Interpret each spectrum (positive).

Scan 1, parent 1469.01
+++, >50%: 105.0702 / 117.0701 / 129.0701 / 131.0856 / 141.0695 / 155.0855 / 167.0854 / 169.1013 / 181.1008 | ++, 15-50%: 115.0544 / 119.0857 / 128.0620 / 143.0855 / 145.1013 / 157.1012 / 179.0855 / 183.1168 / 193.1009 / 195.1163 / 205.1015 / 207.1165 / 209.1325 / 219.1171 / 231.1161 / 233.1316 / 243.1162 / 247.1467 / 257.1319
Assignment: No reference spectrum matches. Formula: undetermined. Small ions: 169.1013 C13H13+, 157.1012 C12H13+, 155.0855 C12H11+, 145.1013 C11H13+, 143.0855 C11H11+, 141.0695 C11H9+, 131.0856 C10H11+, 129.0701 C10H9+, 119.0857 C9H11+, 117.0701 C9H9+, 115.0544 C9H7+, 105.0702 C8H9+. Elutes at 468 s.

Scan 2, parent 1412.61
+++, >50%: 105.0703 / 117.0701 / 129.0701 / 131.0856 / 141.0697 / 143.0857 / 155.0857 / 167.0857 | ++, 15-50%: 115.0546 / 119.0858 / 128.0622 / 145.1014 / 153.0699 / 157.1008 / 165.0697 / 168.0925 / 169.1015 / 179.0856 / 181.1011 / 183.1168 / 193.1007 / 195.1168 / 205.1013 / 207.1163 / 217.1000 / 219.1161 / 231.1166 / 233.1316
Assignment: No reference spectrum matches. Formula: undetermined. Small ions: 169.1015 C13H13+, 157.1008 C12H13+, 155.0857 C12H11+, 145.1014 C11H13+, 143.0857 C11H11+, 141.0697 C11H9+, 131.0856 C10H11+, 129.0701 C10H9+, 119.0858 C9H11+, 117.0701 C9H9+, 115.0546 C9H7+, 105.0703 C8H9+. Elutes at 468 s.

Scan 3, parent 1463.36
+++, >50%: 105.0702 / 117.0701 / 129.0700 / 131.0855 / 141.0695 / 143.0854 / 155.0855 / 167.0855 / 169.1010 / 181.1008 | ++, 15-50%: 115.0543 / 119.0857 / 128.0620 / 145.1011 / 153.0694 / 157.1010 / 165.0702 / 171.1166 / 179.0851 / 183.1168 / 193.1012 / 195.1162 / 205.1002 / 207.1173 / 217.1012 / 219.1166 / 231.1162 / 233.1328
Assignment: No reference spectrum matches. Formula: undetermined. Small ions: 171.1166 C13H15+, 169.1010 C13H13+, 157.1010 C12H13+, 155.0855 C12H11+, 145.1011 C11H13+, 143.0854 C11H11+, 141.0695 C11H9+, 131.0855 C10H11+, 129.0700 C10H9+, 119.0857 C9H11+, 117.0701 C9H9+, 115.0543 C9H7+, 105.0702 C8H9+. Elutes at 468 s.

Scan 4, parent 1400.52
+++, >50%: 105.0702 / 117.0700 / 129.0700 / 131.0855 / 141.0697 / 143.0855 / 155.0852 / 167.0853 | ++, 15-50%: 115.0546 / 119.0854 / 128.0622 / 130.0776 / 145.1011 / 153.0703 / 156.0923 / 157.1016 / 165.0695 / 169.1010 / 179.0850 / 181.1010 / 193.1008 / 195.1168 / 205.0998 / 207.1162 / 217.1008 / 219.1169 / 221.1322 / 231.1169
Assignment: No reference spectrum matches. Formula: undetermined. Small ions: 169.1010 C13H13+, 157.1016 C12H13+, 155.0852 C12H11+, 153.0703 C12H9+, 145.1011 C11H13+, 143.0855 C11H11+, 141.0697 C11H9+, 131.0855 C10H11+, 129.0700 C10H9+, 119.0854 C9H11+, 117.0700 C9H9+, 115.0546 C9H7+, 105.0702 C8H9+. Elutes at 469 s.

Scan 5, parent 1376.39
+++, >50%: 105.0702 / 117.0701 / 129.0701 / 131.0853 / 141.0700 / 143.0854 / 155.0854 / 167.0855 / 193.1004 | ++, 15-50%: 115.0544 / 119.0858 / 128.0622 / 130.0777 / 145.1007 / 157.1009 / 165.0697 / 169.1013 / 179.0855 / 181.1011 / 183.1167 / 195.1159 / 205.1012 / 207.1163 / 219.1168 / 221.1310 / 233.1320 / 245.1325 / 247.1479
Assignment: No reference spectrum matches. Formula: undetermined. Small ions: 169.1013 C13H13+, 157.1009 C12H13+, 155.0854 C12H11+, 145.1007 C11H13+, 143.0854 C11H11+, 141.0700 C11H9+, 131.0853 C10H11+, 129.0701 C10H9+, 119.0858 C9H11+, 117.0701 C9H9+, 115.0544 C9H7+, 105.0702 C8H9+. Elutes at 469 s.

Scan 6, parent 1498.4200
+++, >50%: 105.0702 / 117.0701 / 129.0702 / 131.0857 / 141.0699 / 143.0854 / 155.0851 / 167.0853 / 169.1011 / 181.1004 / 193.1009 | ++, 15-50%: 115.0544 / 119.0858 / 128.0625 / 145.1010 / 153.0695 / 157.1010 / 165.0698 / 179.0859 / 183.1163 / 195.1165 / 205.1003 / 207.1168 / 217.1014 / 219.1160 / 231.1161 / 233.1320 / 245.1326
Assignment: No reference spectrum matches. Formula: undetermined. Small ions: 169.1011 C13H13+, 157.1010 C12H13+, 155.0851 C12H11+, 145.1010 C11H13+, 143.0854 C11H11+, 141.0699 C11H9+, 131.0857 C10H11+, 129.0702 C10H9+, 119.0858 C9H11+, 117.0701 C9H9+, 115.0544 C9H7+, 105.0702 C8H9+. Elutes at 469 s.

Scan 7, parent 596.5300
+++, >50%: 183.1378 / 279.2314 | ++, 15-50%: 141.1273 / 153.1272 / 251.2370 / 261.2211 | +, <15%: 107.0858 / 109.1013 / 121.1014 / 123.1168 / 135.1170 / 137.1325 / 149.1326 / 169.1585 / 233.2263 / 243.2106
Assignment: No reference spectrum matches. Formula: undetermined. Small ions: 169.1585 C11H21O+, 153.1272 C10H17O+, 141.1273 C9H17O+, 137.1325 C10H17+, 135.1170 C10H15+, 123.1168 C9H15+, 121.1014 C9H13+, 109.1013 C8H13+. Elutes at 513 s.

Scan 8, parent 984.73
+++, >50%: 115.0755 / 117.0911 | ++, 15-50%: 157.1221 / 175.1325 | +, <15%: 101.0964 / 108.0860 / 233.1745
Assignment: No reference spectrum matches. Formula: undetermined. Small ions: 157.1221 C9H17O2+, 117.0911 C6H13O2+, 115.0755 C6H11O2+, 101.0964 C6H13O+. Elutes at 519 s.

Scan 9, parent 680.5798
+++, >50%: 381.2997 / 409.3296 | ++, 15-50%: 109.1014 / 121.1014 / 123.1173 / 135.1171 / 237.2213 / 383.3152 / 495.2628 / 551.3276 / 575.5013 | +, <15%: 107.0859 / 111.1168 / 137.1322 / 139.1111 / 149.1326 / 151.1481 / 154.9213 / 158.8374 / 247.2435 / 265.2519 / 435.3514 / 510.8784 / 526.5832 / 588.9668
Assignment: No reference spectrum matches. Formula: undetermined. Small ions: 151.1481 C11H19+, 149.1326 C11H17+, 137.1322 C10H17+, 135.1171 C10H15+, 123.1173 C9H15+, 121.1014 C9H13+, 111.1168 C8H15+, 109.1014 C8H13+, 107.0859 C8H11+. Elutes at 577 s.

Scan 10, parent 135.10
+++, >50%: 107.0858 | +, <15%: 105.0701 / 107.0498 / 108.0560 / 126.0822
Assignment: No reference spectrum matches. Formula: undetermined. Elutes at 651 s.

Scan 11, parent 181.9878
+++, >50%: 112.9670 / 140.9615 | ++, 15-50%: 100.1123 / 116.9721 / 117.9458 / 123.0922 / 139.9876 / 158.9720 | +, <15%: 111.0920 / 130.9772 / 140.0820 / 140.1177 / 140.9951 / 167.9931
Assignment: Likely inorganic or metal-containing ion. (p = 0.80). Elutes at 691 s.

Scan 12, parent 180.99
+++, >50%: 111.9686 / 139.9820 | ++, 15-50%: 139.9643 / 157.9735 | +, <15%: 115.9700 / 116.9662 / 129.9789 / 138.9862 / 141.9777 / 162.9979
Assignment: Likely inorganic or metal-containing ion. (p = 0.80). Elutes at 720 s.

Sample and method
The study covers: Homo sapiens, Felis catus
MS platform: qExactive
This injection: extract: 70% methanol swab extract; method: C18 reversed phase, positive mode, QExactive, data-dependent MS/MS
Title: Fermentation Festival Samples GNPS
